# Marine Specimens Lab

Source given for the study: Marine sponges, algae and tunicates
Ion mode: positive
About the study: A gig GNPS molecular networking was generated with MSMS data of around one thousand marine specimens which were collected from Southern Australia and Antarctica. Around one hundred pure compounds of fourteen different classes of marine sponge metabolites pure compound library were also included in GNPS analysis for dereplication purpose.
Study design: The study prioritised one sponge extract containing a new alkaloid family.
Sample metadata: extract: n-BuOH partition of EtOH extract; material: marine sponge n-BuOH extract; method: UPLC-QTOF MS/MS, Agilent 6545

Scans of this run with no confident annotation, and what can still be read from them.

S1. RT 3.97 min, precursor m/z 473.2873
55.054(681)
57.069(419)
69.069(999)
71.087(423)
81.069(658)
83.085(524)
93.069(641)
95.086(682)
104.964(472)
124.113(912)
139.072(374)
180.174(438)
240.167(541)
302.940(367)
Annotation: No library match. No confident formula. Low-mass fragments fit 124.113 C8H14N+, 95.086 C7H11+, 83.085 C6H11+, 71.087 C5H11+, 69.069 C5H9+, 57.069 C4H9+, 55.054 C4H7+.

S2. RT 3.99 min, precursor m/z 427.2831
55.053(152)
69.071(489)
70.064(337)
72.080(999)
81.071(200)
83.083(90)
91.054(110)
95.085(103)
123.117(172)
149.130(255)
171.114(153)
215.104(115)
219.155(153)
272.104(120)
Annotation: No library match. No confident formula. Low-mass fragments fit 123.117 C9H15+, 95.085 C7H11+, 81.071 C6H9+, 72.080 C4H10N+, 70.064 C4H8N+, 69.071 C5H9+. Often a marker: 70.064 (proline immonium); isomers are possible.

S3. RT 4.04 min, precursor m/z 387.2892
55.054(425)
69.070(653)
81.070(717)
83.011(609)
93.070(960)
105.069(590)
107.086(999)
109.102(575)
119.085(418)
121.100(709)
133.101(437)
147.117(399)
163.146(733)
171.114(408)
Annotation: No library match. No confident formula. Low-mass fragments fit 147.117 C11H15+, 133.101 C10H13+, 109.102 C8H13+, 107.086 C8H11+, 93.070 C7H9+, 81.070 C6H9+, 69.070 C5H9+, 55.054 C4H7+.

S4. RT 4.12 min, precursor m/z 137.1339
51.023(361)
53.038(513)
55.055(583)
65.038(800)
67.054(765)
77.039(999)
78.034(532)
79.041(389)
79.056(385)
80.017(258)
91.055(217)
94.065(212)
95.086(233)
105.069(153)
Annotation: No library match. No confident formula. Low-mass fragments fit 95.086 C7H11+, 67.054 C5H7+, 55.055 C4H7+, 51.023 C4H3+.

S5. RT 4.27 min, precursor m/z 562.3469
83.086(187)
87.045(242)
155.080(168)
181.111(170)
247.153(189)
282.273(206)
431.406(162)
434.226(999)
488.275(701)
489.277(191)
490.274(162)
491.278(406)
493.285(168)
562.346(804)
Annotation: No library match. No confident formula. Low-mass fragments fit 87.045 C4H7O2+, 83.086 C6H11+.

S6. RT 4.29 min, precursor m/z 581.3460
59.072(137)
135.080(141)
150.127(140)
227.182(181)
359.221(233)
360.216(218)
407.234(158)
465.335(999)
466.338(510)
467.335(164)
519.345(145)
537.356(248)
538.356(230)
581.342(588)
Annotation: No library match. No confident formula. Mass differences fit CO2 to 537.356. Low-mass fragments fit 150.127 C10H16N+.

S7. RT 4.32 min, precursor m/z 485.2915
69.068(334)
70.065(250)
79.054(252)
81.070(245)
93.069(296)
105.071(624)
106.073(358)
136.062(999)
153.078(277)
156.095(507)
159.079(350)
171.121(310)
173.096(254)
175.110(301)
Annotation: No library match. No confident formula. Low-mass fragments fit 105.071 C8H9+, 81.070 C6H9+, 79.054 C6H7+, 70.065 C4H8N+. Often a marker: 70.065 (proline immonium); isomers are possible.

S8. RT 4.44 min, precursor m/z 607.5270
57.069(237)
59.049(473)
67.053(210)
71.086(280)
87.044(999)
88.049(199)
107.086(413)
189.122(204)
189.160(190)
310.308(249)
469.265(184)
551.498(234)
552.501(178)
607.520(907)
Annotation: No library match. No confident formula. Low-mass fragments fit 107.086 C8H11+, 87.044 C4H7O2+, 71.086 C5H11+, 59.049 C3H7O+, 57.069 C4H9+.
